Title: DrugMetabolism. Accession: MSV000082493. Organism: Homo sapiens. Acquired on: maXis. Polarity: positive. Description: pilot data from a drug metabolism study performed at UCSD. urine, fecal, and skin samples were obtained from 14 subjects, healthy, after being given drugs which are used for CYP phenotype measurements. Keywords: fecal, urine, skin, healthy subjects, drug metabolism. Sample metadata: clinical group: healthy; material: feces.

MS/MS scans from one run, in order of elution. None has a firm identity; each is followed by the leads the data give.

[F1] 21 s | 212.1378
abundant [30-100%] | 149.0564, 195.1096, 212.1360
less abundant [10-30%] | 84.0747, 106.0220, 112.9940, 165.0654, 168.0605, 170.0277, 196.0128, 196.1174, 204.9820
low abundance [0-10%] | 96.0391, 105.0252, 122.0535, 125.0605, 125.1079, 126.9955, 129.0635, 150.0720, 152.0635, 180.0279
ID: Precursor loses NH3 to 195.1096. Low-mass fragments fit 125.1079 C7H13N2+, 125.0605 C7H9O2+. Formula: undetermined. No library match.

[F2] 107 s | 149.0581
abundant [30-100%] | 149.0580 [C7H10NaO2+ (precursor)]
less abundant [10-30%] | 105.0300 [C5H6NaO+ (C2H4O lost)]
low abundance [0-10%] | 122.0550, 132.0030
ID: Best ion formula, uncertain: C7H10NaO2+.

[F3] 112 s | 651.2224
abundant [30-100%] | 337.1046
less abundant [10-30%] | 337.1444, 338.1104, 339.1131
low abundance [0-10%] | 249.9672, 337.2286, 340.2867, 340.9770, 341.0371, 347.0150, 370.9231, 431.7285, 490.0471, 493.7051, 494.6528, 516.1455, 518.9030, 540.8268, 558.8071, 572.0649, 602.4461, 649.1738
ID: The ion is C36H36NaO10+. This scan alone may not settle the call.

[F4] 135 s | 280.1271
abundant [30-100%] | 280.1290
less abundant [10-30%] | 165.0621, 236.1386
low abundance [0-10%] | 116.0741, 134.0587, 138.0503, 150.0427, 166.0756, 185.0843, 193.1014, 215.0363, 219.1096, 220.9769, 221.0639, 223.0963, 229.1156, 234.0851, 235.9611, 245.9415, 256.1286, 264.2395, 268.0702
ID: Precursor loses CO2 to 236.1386, C2H6O to 234.0851. Formula: undetermined. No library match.

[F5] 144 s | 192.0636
abundant [30-100%] | 146.0579 [C9H8NO+ (CH2O2 lost)], 174.0524 [C10H8NO2+ (H2O lost)], 192.0652 [C10H10NO3+ (precursor)]
low abundance [0-10%] | 136.9247, 154.9385, 167.9774, 175.0541
ID: Likely (2-oxo-2,3-dihydro-1H-indol-3-yl)acetic acid, O=C(O)CC1C(O)=Nc2ccccc21 (C10H9NO3, [M+H]+).
Possible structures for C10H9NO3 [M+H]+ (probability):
- (2-oxo-2,3-dihydro-1H-indol-3-yl)acetic acid, O=C(O)CC1C(O)=Nc2ccccc21, p=76%
- 4-hydroxy-1,2-dihydroquinoline-2-carboxylic acid, O=C(O)C1C=C(O)c2ccccc2N1, p=3%
- other, p=21%

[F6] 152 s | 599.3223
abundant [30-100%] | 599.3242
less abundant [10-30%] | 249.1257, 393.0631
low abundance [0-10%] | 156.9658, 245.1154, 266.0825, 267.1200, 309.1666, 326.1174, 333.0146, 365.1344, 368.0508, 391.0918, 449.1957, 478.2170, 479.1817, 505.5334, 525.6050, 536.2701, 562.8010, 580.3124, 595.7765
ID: Best ion formula, uncertain: C25H52NaO14+. Another ion of the same compound would help confirm this.

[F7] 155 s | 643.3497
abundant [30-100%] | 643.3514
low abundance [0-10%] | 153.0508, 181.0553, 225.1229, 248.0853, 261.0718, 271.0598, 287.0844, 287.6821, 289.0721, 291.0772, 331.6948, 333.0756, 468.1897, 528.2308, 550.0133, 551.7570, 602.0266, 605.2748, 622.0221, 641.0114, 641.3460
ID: Best ion formula, uncertain: C27H56NaO15+. Another ion of the same compound would help confirm this.

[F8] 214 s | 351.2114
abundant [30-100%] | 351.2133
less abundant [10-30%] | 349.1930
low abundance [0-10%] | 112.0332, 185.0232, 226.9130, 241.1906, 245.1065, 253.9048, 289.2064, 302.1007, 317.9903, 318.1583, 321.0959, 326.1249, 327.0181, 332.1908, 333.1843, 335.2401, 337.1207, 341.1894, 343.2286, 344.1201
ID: Best ion formula, uncertain: C18H32NaO5+. Another ion of the same compound would help confirm this.

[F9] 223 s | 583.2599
abundant [30-100%] | 583.2551 [C33H35N4O6+ (precursor)]
less abundant [10-30%] | 285.0959 [C14H13N4O3+], 293.1400, 297.1252, 401.0493, 449.1989 [C28H25N4O2+], 535.2911, 581.3246, 581.3709
low abundance [0-10%] | 83.0422, 90.0572, 97.0619, 181.1101, 252.0598 [C10H10N3O5+], 262.0595 [C15H8N3O2+], 347.1990 [C24H27O2+], 379.4632, 399.7097, 467.1151, 523.2159 [C32H31N2O5+ (CH4N2O lost)], 567.7371, 580.3083
ID: Best ion formula, uncertain: C33H35N4O6+. This scan alone may not settle the call.
Possible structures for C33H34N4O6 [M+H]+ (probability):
- C=CC1=C(C)C(=O)NC1=Cc1[nH]c(Cc2[nH]c3c(c2CCC(=O)O)C(C)C2=C(C=C)C(=O)NC2=C3)c(CCC(=O)O)c1C, p=23%
- COc1cn2c(c(Cc3c4n(cc(OC)c3=O)-c3c(ccnc3CC(C)C)C4O)c1=O)C(=O)c1ccnc(CC(C)C)c1-2 (in silico), p=5%
- other, p=72%

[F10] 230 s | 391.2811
abundant [30-100%] | 327.2683 [C23H35O+ (CH2O2 + H2O lost)], 355.2635 [C24H35O2+ (2 H2O lost)], 373.2736 [C24H37O3+ (H2O lost)], 374.2797, 391.2787 [C24H39O4+ (precursor)]
less abundant [10-30%] | 179.1250, 213.1619 [C16H21+], 225.1317, 245.1680, 309.2583 [C23H33+ (CH6O4 lost)], 355.1825, 356.2666, 371.1790
low abundance [0-10%] | 120.0726, 177.1717, 183.1104, 229.1635, 235.1785, 273.0993, 319.2362, 338.2486, 389.2689
ID: Best ion formula, uncertain: C24H39O4+.

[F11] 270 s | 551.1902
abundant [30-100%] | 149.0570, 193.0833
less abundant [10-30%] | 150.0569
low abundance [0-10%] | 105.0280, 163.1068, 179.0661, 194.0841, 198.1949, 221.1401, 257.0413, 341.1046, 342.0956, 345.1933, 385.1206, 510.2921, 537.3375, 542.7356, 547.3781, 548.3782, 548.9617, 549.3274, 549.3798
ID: The ion is C30H31O10+. This scan alone may not settle the call. Much of the strong signal is not assigned to this ion.

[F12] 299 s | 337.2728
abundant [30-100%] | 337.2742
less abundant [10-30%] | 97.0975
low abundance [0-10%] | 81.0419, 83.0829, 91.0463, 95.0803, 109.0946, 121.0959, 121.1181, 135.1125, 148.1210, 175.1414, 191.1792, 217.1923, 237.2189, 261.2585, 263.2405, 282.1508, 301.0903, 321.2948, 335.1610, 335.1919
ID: Best ion formula, uncertain: C21H37O3+. This scan alone may not settle the call.

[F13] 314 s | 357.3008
abundant [30-100%] | 247.2432 [C18H31+], 265.2537 [C18H33O+ (C3H8O3 lost)], 339.2909 [C21H39O3+ (H2O lost)]
less abundant [10-30%] | 266.2555, 340.2926, 355.2874, 357.3021 [C21H41O4+ (precursor)]
low abundance [0-10%] | 83.0795, 93.0664, 95.0784, 97.0943, 107.0825, 121.0970, 123.1096, 135.0916, 135.1106, 149.1284, 163.1436, 177.1617 [C13H21+], 195.1702, 248.2459, 283.2646 [C18H35O2+ (C3H6O2 lost)]
ID: C21H41O4+; most likely C21H40O4 as [M+H]+. No structure assigned. This scan alone may not settle the call.

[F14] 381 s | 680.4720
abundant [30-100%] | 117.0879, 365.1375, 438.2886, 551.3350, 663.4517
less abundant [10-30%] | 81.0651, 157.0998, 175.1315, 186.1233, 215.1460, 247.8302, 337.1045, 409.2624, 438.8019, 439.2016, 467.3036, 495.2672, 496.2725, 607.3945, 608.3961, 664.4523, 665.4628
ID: Best ion formula, uncertain: C42H67NO4P+. This scan alone may not settle the call.

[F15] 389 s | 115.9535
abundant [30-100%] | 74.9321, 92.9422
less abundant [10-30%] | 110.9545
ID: Reads as inorganic or metal-containing ion.
